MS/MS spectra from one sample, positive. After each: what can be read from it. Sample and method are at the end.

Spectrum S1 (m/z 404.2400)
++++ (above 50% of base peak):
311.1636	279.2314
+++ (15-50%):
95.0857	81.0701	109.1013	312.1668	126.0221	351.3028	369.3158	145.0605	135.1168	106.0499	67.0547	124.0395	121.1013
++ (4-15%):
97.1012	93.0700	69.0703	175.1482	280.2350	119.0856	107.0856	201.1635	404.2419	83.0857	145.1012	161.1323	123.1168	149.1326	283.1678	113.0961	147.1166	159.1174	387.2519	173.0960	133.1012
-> Small ions: 109.1013 C8H13+, 95.0857 C7H11+, 81.0701 C6H9+. RT 296 s.

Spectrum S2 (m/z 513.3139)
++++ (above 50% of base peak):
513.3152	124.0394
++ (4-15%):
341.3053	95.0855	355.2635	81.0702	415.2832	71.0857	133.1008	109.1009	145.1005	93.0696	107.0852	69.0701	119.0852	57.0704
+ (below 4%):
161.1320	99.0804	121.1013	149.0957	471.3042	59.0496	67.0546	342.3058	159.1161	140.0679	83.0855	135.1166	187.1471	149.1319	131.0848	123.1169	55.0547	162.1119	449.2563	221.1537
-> Small ions: 95.0855 C7H11+, 81.0702 C6H9+, 71.0857 C5H11+. Ranked ion formulas (unconfirmed): C30H45N2O3S+ 0.08. RT 297 s.

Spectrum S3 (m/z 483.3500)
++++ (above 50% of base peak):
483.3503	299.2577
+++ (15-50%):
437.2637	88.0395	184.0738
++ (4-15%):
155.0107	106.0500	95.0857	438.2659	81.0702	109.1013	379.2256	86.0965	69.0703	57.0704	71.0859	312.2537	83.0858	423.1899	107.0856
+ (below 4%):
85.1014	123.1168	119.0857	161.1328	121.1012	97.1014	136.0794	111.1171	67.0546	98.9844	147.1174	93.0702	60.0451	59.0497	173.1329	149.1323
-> Small ions: 106.0500 C3H8NO3+, 95.0857 C7H11+, 88.0395 C3H6NO2+. RT 297 s.

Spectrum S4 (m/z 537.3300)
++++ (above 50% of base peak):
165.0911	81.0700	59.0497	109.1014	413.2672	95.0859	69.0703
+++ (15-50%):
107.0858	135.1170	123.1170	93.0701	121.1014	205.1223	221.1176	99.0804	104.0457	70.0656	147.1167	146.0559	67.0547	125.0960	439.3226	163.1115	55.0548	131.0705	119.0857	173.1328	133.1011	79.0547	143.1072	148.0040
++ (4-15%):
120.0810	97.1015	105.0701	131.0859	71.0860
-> Small ions: 109.1014 C8H13+, 81.0700 C6H9+, 59.0497 C3H7O+. RT 299 s.

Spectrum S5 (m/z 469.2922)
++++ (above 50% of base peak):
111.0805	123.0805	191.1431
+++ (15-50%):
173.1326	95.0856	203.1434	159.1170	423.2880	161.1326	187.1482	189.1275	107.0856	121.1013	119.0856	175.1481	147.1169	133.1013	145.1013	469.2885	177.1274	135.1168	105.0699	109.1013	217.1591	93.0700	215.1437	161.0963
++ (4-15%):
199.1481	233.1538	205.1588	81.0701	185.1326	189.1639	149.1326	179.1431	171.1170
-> Precursor loses CH2O2 to 423.2880. Fragments: 191.1431 C13H19O+, 173.1326 C13H17+, 123.0805 C8H11O+, 111.0805 C7H11O+. Ion C29H41O5+, likely [M+H]+ of C29H40O5; structure open. RT 299 s.

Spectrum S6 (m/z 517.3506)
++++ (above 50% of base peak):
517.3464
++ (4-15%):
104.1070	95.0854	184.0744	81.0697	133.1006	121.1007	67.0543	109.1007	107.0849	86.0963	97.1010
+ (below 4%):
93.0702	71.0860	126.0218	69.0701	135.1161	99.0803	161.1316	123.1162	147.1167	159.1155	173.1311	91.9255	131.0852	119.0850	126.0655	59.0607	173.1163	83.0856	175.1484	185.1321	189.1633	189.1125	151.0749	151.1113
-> Small ions: 104.1070 C5H14NO+, 95.0854 C7H11+, 81.0697 C6H9+. RT 300 s.

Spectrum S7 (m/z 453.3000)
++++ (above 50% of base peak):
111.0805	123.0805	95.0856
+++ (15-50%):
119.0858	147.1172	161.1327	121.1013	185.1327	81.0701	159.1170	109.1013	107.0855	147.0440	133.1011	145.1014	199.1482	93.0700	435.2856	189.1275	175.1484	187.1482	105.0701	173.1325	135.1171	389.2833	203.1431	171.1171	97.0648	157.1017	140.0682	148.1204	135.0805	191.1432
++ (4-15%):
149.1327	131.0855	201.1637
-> Precursor loses CH2O2 + H2O to 389.2833. Peaks explained: 123.0805 C8H11O+, 111.0805 C7H11O+. Ion C29H41O4+, likely [M+H]+ of C29H40O4; structure open. RT 300 s.

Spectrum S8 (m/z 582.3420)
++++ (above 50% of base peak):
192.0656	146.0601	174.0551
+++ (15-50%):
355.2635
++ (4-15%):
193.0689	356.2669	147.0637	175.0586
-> Ion C34H48NO7+, likely [M+H]+ of C34H47NO7; structure open. Likely class: Steroids and steroid derivatives. A better scan would help confirm this. RT 301 s.
Structure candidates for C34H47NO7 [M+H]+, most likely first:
- CC(CCC(=O)O)C1CCC2C3C(O)CC4CC(OC(=O)CC5C(=O)Nc6ccccc65)CCC4(C)C3CC(O)C12C (in silico) 0.15
- other 0.85

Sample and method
Source: Mus musculus
Instrument: Q Exactive
Preparation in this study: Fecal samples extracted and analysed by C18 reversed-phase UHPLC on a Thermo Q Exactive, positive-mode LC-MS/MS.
Method: C18 RP UHPLC, Q Exactive, positive mode
Strain: C57BL/6N
Treatment: control (no sleep disruption)
Latitude and longitude as deposited: 42.06 N, 87.67 W
Medium: regular chow diet
Time: day 2 of sleep disruption
Material: feces
Data set: ONR MouseStudy
